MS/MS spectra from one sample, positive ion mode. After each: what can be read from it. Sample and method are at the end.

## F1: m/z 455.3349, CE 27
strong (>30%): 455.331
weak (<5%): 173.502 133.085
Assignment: The ion is C24H48NaO6+. This ion alone may not settle the call. The spectrum may be mixed. Eluted at 7.2 min.

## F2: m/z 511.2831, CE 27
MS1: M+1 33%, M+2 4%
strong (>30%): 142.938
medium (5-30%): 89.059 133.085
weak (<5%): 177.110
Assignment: By mass alone: 133.085 C6H13O3+, 89.059 C4H9O2+. No confident formula. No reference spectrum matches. Eluted at 6.8 min.

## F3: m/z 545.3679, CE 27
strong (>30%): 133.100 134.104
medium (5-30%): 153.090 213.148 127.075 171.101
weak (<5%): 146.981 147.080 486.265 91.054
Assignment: By mass alone: 171.101 C9H15O3+, 133.100 C10H13+, 127.075 C7H11O2+. No confident formula. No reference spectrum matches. The spectrum may be mixed. Eluted at 6.1 min.

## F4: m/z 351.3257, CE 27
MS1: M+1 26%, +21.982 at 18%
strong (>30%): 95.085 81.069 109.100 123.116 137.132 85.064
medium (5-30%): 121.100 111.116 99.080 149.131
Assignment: Tentative composition C23H43O2+. Eluted at 6.7 min.
Peak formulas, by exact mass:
81.069 = C6H9+
85.064 = C5H9O+
95.085 = C7H11+
99.080 = C6H11O+
109.100 = C8H13+
111.116 = C8H15+
121.100 = C9H13+
123.116 = C9H15+
137.132 = C10H17+
149.131 = C11H17+

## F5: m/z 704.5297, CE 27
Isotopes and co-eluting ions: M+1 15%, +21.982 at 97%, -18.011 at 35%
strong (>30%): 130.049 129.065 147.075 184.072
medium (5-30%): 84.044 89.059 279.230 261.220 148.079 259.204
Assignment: By mass alone: 147.075 C5H11N2O3+, 130.049 C5H8NO3+, 129.065 C5H9N2O2+, 89.059 C4H9O2+, 84.044 C4H6NO+. Possible markers: 89.059 (polyethylene glycol unit), 84.044 (glutamate or glutamine fragment). No confident formula. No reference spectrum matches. Eluted at 7.2 min.

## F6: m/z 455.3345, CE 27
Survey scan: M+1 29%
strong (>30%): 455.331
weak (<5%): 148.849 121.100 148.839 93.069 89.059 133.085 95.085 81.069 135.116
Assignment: Likely formula C24H48O6 ([M+Na]+, ion C24H48NaO6+). The call may need more than this one scan. Eluted at 6.5 min.
Peak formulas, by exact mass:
81.069 = C6H9+
93.069 = C7H9+
95.085 = C7H11+
121.100 = C9H13+
135.116 = C10H15+
455.331 = precursor

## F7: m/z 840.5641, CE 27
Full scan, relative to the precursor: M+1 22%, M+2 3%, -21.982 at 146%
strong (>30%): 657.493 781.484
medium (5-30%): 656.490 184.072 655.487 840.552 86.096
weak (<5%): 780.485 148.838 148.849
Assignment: Precursor loses C3H9N to 781.484. By mass alone: 86.096 C5H12N+. No confident formula. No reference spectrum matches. Eluted at 7.1 min.

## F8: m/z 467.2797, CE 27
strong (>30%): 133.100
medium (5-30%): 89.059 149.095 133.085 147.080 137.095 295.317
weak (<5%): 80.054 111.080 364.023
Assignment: Tentative composition C29H39O5+. Class: Benzene and substituted derivatives. The spectrum may be mixed. Eluted at 6.5 min.
Structure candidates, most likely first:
30% CCCc1ccc(C2OC(C(O)CO)C3OC(c4ccc(CCC)cc4)OC(CCC)C3O2)cc1 as [M+H-H2O]+
4% CCCc1ccc(C2OC3C(CCC)OC4COC(c5ccc(CCC)cc5)OC3C4O2)cc1 as [M+H]+
66% other
Peak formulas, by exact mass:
111.080 = C7H11O+
133.100 = C10H13+
137.095 = C9H13O+
147.080 = C10H11O+
149.095 = C10H13O+

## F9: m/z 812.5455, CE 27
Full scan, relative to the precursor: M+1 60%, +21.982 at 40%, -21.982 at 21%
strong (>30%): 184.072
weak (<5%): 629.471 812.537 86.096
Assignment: Likely the lipid PC 36:5;O2 (C44H78NO10P, [M+H]+). Eluted at 6.1 min.
Peak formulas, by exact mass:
184.072 = C5H15NO4P+
812.537 = precursor

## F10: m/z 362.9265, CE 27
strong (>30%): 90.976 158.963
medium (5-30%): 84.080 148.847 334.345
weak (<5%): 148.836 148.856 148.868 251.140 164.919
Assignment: Probably not a sample metabolite as such: salt cluster ion, C5H5O10Na6+. The spectrum may be mixed. Eluted at 6.8 min.

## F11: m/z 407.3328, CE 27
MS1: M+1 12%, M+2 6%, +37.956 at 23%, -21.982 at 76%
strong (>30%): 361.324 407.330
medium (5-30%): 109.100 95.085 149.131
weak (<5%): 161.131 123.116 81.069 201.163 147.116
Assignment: Precursor loses CH2O2 to 361.324. By mass alone: 149.131 C11H17+, 109.100 C8H13+, 95.085 C7H11+. No confident formula. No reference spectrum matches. Eluted at 7.1 min.

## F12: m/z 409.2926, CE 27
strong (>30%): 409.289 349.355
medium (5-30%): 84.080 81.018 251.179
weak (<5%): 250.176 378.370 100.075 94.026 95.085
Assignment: By mass alone: 100.075 C5H10NO+, 95.085 C7H11+, 84.080 C5H10N+. Possible markers: 84.080 (lysine or pipecolate immonium). No confident formula. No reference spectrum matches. The spectrum may be mixed. Eluted at 6.4 min.

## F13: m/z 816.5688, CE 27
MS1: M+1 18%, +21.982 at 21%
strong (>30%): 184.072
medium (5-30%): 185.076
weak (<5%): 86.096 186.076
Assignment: Tentative composition C44H81NO10P+. What was isolated is the M+2 isotope of that ion. Eluted at 6.4 min.

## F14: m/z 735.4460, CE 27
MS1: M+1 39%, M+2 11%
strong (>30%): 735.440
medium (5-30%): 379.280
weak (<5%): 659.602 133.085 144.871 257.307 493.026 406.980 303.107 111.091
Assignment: By mass alone: 133.085 C6H13O3+, 111.091 C6H11N2+. Possible markers: 133.085 (polyethylene glycol unit). No confident formula. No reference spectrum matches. Eluted at 6.2 min.

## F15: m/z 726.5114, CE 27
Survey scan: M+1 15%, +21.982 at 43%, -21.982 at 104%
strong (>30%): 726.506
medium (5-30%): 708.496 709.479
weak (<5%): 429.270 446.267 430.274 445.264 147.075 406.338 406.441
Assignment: Precursor loses H2O to 708.496. By mass alone: 147.075 C5H11N2O3+. No confident formula. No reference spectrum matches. Eluted at 7.2 min.

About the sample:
Organism: Helicoverpa armigera
Mass spectrometer: Thermo Fusion Tribrid Orbitrap
Treatment: artificial diet (control)
Method: positive mode
Medium: artificial diet
Material: whole larvae
Time: mid response (12-24 h)
Run details: sample source: Mid
Data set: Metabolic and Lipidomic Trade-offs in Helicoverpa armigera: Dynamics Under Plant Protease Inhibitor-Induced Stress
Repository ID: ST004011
